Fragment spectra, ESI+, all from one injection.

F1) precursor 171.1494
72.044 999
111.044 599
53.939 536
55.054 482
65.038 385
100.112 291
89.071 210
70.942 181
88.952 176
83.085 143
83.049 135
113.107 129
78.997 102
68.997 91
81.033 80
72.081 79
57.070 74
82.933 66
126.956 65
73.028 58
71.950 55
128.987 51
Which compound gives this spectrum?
Fragment formulas: 72.044 C3H6NO+, 55.054 C4H7+. Likely formula C9H18N2O ([M+H]+, ion C9H19N2O+). (p = 0.85). Observed at 2.1 min.
Candidates for C9H18N2O [M+H]+, with the chance of each: 3-Cyclohexyl-1,1-dimethylurea, CN(C)C(=O)NC1CCCCC1: 0.16 | none of these: 0.84

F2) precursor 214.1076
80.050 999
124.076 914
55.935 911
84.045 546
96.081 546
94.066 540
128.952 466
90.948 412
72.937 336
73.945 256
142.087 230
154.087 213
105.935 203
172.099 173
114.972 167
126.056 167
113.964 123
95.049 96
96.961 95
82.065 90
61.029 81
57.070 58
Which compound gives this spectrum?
Composition C10H16NO4+; not identified further. A better scan would help confirm this. Observed at 2.2 min.

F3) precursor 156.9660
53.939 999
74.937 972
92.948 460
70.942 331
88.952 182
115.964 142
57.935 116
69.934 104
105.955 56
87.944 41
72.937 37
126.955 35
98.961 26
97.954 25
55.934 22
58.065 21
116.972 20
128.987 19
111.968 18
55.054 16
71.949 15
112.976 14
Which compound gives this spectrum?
Reads as inorganic or metal-containing ion. (p = 0.80). Observed at 2.2 min.

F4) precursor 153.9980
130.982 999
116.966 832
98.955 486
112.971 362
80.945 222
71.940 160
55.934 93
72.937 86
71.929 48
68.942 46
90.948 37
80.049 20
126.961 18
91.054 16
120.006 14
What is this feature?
Reads as inorganic or metal-containing ion. (p = 0.80). Observed at 2.2 min.

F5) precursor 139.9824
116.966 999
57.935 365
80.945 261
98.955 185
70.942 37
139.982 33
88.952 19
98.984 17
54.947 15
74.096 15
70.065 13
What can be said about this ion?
Reads as inorganic or metal-containing ion. (p = 0.80). Observed at 2.2 min.

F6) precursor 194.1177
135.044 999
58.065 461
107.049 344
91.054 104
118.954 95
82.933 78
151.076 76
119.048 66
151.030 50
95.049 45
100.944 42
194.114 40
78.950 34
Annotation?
[M]+ of C11H16NO2; a weak lead is (4-carboxyphenyl)methyl-trimethylazanium, C[N+](C)(C)Cc1ccc(C(=O)O)cc1 or something close to it. (p = 0.52). Observed at 2.3 min.
Candidates for C11H16NO2 [M]+, with the chance of each: (4-carboxyphenyl)methyl-trimethylazanium, C[N+](C)(C)Cc1ccc(C(=O)O)cc1: 0.34 | (3-carboxyphenyl)methyl-trimethylazanium, C[N+](C)(C)Cc1cccc(C(=O)O)c1: 0.06 | none of these: 0.60

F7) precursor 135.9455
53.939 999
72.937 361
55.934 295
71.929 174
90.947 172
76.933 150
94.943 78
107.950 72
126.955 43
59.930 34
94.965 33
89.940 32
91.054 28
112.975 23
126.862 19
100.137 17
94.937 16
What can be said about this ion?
Reads as inorganic or metal-containing ion. (p = 0.80). Observed at 2.3 min.

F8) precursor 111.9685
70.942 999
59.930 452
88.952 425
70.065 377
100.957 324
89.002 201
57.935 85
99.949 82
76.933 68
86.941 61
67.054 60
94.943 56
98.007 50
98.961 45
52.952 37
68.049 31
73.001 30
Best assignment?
Reads as inorganic or metal-containing ion. (p = 0.80). Observed at 2.3 min.

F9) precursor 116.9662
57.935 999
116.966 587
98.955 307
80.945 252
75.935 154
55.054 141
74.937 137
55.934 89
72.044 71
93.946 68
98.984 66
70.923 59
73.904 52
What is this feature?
Reads as inorganic or metal-containing ion. (p = 0.80). Observed at 2.4 min.

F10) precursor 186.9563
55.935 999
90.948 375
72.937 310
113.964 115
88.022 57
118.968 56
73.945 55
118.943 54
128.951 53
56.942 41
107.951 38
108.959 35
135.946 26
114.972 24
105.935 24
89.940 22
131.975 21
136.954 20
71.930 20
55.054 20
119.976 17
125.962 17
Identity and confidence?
Reads as inorganic or metal-containing ion. (p = 0.80). Observed at 2.4 min.

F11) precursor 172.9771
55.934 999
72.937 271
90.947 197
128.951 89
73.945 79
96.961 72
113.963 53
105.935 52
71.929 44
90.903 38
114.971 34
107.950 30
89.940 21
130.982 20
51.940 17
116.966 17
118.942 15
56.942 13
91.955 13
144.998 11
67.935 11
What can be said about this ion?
Reads as inorganic or metal-containing ion. (p = 0.80). Observed at 2.4 min.

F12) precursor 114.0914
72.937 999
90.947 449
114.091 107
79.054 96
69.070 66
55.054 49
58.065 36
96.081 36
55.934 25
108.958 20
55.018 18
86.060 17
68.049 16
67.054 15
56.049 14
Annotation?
Best ion formula, uncertain: C6H12NO+. Much of the strong signal is not assigned to this ion. Observed at 2.4 min.

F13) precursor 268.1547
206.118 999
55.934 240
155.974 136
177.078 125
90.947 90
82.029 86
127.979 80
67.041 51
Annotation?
Peaks explained: 206.118 C12H16NO2+, 82.029 C4H4NO+. Best ion formula, uncertain: C14H22NO4+. (p = 0.52). Observed at 2.5 min.
Candidates for C14H21NO4 [M+H]+, with the chance of each: 4-[4-[bis(2-hydroxyethyl)amino]phenyl]butanoic acid, O=C(O)CCCc1ccc(N(CCO)CCO)cc1: 0.12 | none of these: 0.88

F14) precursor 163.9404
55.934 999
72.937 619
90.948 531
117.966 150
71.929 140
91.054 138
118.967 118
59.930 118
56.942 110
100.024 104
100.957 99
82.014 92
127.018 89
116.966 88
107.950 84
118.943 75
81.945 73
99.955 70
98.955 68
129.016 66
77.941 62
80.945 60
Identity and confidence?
Reads as inorganic or metal-containing ion. (p = 0.80). Observed at 2.5 min.

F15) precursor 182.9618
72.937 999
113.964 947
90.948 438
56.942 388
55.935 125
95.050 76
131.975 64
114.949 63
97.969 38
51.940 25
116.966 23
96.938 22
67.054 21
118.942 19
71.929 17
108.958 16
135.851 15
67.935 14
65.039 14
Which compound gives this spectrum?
Reads as inorganic or metal-containing ion. (p = 0.80). Observed at 2.5 min.

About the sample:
Sample origin: Piper
Mass spectrometer: Orbitrap ID-X
Preparation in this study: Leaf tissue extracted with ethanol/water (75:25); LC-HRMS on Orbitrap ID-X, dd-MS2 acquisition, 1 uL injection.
Sample: extract: ethanol/water 75:25; method: LC-HRMS Orbitrap ID-X, dd-MS2, 1 uL injection; material: leaf
Project: Piper Plants LC-HRMS Screening
